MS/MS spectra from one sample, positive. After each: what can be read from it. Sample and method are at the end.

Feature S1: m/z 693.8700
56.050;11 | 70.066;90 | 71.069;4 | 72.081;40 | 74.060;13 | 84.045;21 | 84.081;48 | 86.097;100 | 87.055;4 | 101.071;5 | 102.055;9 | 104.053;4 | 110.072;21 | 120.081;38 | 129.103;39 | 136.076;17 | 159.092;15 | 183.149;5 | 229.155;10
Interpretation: Fragments with one fitting formula: 159.092 C10H11N2+, 120.081 C8H10N+, 110.072 C5H8N3+, 102.055 C4H8NO2+, 101.071 C4H9N2O+, 86.097 C5H12N+, 84.081 C5H10N+, 84.045 C4H6NO+, 74.060 C3H8NO+, 72.081 C4H10N+, 70.066 C4H8N+, 56.050 C3H6N+. RT = 238 s

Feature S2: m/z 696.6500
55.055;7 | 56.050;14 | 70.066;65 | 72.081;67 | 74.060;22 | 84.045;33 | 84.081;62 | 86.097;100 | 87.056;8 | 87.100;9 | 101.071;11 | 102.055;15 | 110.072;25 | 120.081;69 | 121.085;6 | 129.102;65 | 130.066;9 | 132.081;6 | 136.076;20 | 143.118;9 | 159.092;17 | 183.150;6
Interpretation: Ranked ion formulas (unconfirmed): C43H86NO5+, score 0.82. Fragments with one fitting formula: 136.076 C8H10NO+, 132.081 C9H10N+, 130.066 C9H8N+, 120.081 C8H10N+, 102.055 C4H8NO2+, 86.097 C5H12N+, 84.081 C5H10N+, 84.045 C4H6NO+, 74.060 C3H8NO+, 72.081 C4H10N+, 70.066 C4H8N+, 56.050 C3H6N+, 55.055 C4H7+. RT = 241 s

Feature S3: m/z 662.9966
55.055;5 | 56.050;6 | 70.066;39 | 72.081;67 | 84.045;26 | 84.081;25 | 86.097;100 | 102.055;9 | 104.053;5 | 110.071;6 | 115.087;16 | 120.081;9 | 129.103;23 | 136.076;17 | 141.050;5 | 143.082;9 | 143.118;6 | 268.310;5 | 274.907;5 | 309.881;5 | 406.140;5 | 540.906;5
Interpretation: Fragments with one fitting formula: 143.118 C7H15N2O+, 143.082 C6H11N2O2+, 136.076 C8H10NO+, 120.081 C8H10N+, 115.087 C5H11N2O+, 110.071 C5H8N3+, 102.055 C4H8NO2+, 86.097 C5H12N+, 84.081 C5H10N+, 84.045 C4H6NO+, 72.081 C4H10N+, 70.066 C4H8N+, 56.050 C3H6N+, 55.055 C4H7+. RT = 308 s

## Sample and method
Source: Mus musculus
Acquired on: Q Exactive
Extract: methanol-water (1:1)
Method: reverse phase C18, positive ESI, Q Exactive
Material: duodenum
Title: ABX 3D Mouse Plates 1-16
